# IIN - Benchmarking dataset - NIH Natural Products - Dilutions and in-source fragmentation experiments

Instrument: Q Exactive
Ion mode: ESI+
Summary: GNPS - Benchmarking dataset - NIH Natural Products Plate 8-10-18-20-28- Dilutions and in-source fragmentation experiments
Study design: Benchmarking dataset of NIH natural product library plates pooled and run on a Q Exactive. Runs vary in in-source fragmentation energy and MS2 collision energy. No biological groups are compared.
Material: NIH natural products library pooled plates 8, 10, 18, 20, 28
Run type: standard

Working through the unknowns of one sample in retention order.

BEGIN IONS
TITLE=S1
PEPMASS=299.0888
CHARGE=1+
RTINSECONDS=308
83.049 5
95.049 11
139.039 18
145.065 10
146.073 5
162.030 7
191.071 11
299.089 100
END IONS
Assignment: Tentative composition C15H16NaO5+. Confidence 0.72.
Fragment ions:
- 83.049 = C5H7O+
- 95.049 = C6H7O+
- 139.039 = C7H7O3+ loss of C8H9NaO2
- 145.065 = C10H9O+ loss of C5H7NaO4
- 146.073 = C10H10O+•
- 162.030 = C9H6O3+•
- 191.071 = C11H11O3+ loss of C4H5NaO2
- 299.089 = C15H16NaO5+ (precursor)

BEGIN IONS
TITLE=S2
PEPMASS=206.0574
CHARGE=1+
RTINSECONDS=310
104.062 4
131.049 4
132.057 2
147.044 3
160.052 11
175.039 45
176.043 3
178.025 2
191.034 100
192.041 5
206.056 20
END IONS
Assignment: Likely metal adduct ion. Confidence 0.72.

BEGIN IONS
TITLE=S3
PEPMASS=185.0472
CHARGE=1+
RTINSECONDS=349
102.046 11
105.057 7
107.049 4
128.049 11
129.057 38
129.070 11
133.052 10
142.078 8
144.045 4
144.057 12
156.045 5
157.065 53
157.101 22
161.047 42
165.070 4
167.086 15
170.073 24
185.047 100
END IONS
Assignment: Fragments with one fitting formula: 128.049 C9H6N+, 107.049 C7H7O+.
